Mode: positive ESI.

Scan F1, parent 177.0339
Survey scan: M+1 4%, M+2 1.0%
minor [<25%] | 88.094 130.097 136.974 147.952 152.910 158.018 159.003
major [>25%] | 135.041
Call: Reads as inorganic or metal-containing ion. This scan alone may not settle the call. Confidence 0.78. RT = 0.5 min Energy setting: 35.

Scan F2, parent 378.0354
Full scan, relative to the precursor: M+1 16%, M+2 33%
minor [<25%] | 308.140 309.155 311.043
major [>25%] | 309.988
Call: Reads as inorganic or metal-containing ion. This scan alone may not settle the call. Confidence 0.78. RT = 0.5 min Energy setting: 35.

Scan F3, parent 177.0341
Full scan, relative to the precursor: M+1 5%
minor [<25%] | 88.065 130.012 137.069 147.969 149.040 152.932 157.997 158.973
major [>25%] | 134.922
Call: Reads as inorganic or metal-containing ion. This scan alone may not settle the call. Confidence 0.78. RT = 0.6 min Energy setting: 35.

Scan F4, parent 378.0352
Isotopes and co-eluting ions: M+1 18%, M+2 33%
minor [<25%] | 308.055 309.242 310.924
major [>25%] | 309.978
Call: Reads as inorganic or metal-containing ion. This scan alone may not settle the call. Confidence 0.78. RT = 0.6 min Energy setting: 35.

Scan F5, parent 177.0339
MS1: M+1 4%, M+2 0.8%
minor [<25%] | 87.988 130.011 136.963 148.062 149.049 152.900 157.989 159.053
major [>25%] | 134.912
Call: Reads as inorganic or metal-containing ion. Confidence 0.80. RT = 0.6 min Energy setting: 35.

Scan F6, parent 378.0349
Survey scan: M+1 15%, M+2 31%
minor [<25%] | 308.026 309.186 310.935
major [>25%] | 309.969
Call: Reads as inorganic or metal-containing ion. This scan alone may not settle the call. Confidence 0.78. RT = 0.6 min Energy setting: 35.

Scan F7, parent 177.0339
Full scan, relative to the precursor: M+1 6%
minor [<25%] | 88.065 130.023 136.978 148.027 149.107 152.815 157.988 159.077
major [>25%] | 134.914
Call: Reads as inorganic or metal-containing ion. This scan alone may not settle the call. Confidence 0.78. RT = 0.6 min Energy setting: 35.

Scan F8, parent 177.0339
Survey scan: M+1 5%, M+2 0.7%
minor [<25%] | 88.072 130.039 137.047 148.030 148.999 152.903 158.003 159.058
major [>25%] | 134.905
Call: Reads as inorganic or metal-containing ion. Confidence 0.80. RT = 0.6 min Energy setting: 35.

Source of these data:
Listed for the study as a whole: Jatropha curcas, blank sample
Acquired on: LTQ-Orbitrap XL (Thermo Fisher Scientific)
Run details: organism: Jatropha curcas; isolate: KDRI2022_SE15_JC0003; dev stage: stage 3
Study: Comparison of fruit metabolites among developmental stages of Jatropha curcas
